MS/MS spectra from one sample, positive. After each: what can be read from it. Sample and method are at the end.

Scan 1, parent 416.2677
[57.070,216] (C4H9+)
[71.086,233] (C5H11+)
[85.102,120] (C6H13+)
[89.060,999] (C4H9O2+)
[133.086,314] (C6H13O3+)
[151.097,913] (C6H15O4+)
[170.997,95] (C3H7O6S+)
[189.008,135]
[201.008,167]
[219.019,114]
[261.028,372]
[279.038,168]
[291.039,90]
[319.284,955] (C18H39O4+ (loss of H3NO3S))
Result: Tentatively 2-[2-(2-dodecoxyethoxy)ethoxy]ethyl hydrogen sulfate, CCCCCCCCCCCCOCCOCCOCCOS(=O)(=O)O or a related isomer (C18H38O7S, [M+NH4]+). Class: Organic sulfuric acids and derivatives. (p = 0.65). Elutes at 385 s.
Structure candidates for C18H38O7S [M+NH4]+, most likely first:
- 0.65 2-[2-(2-dodecoxyethoxy)ethoxy]ethyl hydrogen sulfate, CCCCCCCCCCCCOCCOCCOCCOS(=O)(=O)O
- 0.35 other

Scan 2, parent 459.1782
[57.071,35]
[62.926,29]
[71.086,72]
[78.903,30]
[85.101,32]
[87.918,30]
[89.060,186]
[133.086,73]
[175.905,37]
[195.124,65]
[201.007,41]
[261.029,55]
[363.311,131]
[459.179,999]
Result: Small ions: 133.086 C6H13O3+, 89.060 C4H9O2+, 85.101 C6H13+, 71.086 C5H11+. Elutes at 385 s.

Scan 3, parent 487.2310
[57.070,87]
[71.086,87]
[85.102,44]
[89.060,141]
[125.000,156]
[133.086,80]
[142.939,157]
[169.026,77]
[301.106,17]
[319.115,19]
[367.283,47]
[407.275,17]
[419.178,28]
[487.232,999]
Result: Losses from the precursor: SO3 to 407.275. Small ions: 133.086 C6H13O3+, 89.060 C4H9O2+, 85.102 C6H13+, 71.086 C5H11+, 57.070 C4H9+. Elutes at 388 s.

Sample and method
Acquired on: Q Exactive
Run type: medium control
Title: Cheese culture extracts 20190516
MassIVE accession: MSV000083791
